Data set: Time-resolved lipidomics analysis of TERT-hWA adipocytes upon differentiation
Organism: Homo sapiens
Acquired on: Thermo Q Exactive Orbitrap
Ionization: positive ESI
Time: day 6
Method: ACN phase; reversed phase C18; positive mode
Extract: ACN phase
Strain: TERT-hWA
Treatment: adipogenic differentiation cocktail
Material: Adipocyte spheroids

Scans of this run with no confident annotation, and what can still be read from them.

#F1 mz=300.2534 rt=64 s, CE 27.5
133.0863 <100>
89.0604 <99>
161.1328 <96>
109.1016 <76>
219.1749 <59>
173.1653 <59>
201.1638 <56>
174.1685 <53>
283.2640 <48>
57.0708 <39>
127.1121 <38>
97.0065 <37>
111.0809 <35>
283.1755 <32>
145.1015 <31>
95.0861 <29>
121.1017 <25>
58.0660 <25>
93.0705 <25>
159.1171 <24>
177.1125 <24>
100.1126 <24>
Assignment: Ion formula probably C17H34NO3+. The call may need more than this one scan. The spectrum may be mixed.
Peak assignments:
57.0708 = C4H9+
93.0705 = C7H9+
95.0861 = C7H11+
109.1016 = C8H13+
111.0809 = C7H11O+
121.1017 = C9H13+
127.1121 = C8H15O+
145.1015 = C11H13+
159.1171 = C12H15+
161.1328 = C12H17+
201.1638 = C15H21+
219.1749 = C15H23O+

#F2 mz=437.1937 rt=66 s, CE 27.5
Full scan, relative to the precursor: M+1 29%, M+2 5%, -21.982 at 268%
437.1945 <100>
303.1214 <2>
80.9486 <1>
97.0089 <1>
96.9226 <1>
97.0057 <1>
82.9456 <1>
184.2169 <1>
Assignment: Ion formula probably C24H30NaO6+. A better scan would help confirm this.

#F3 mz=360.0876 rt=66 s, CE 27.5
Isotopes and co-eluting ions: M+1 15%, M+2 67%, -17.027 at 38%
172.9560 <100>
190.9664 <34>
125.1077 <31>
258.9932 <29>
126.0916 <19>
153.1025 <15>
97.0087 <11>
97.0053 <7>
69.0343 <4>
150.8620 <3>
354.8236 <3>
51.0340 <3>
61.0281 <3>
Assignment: By mass alone: 153.1025 C8H13N2O+, 126.0916 C7H12NO+, 125.1077 C7H13N2+. Formula candidates: C13H20N3O5P2+ (score 0.20, explains 79%); C15H20Cl2N3O3+ (score 0.19, explains 79%).

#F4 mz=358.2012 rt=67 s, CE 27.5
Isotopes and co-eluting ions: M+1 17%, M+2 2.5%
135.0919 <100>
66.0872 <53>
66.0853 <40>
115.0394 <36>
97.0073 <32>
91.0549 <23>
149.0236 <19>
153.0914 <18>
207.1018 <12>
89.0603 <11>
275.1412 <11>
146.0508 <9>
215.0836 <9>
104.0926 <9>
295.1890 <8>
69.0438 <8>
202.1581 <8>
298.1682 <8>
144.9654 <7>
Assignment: Ion formula probably C21H28NO4+. A better scan would help confirm this.

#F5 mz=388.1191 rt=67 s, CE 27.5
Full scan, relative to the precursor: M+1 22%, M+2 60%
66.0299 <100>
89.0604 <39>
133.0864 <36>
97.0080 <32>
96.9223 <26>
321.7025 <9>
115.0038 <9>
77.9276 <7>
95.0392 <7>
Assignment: By mass alone: 133.0864 C6H13O3+, 89.0604 C4H9O2+. Commonly read as 133.0864 (polyethylene glycol unit), 89.0604 (polyethylene glycol unit), though other structures fit.

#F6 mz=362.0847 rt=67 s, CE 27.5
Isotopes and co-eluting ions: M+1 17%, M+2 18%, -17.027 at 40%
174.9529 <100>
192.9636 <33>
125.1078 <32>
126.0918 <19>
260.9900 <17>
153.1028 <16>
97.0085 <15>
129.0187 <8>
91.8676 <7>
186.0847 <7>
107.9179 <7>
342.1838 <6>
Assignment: By mass alone: 153.1028 C8H13N2O+, 129.0187 C5H5O4+, 126.0918 C7H12NO+, 125.1078 C7H13N2+.

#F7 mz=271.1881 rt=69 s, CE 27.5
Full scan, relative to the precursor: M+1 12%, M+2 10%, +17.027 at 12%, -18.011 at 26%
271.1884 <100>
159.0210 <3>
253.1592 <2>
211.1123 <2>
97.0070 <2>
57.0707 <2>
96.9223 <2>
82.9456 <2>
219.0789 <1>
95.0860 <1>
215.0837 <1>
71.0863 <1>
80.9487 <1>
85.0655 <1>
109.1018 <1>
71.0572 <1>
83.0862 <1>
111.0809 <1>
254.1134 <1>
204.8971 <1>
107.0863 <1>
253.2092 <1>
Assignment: The ion is C13H28NaO4+. Another ion of the same compound would help confirm this.

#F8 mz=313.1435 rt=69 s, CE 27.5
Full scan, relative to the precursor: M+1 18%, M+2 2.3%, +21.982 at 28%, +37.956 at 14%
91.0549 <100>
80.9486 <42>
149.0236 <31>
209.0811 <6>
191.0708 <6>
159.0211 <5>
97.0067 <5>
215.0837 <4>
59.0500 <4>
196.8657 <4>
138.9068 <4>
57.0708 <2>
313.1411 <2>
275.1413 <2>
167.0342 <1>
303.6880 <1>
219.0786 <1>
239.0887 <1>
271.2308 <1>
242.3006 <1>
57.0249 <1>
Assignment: Likely Benzyl butyl phthalate, CCCCOC(=O)c1ccccc1C(=O)OCc1ccccc1 or a close isomer (C19H20O4, [M+H]+). Class: Benzene and substituted derivatives.
Peak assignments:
59.0500 = C3H7O+
91.0549 = C7H7+
149.0236 = C8H5O3+
191.0708 = C11H11O3+
209.0811 = C11H13O4+
313.1411 = C19H21O4+ (precursor)
Possible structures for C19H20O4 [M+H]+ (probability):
Benzyl butyl phthalate, CCCCOC(=O)c1ccccc1C(=O)OCc1ccccc1 0.81
other 0.19
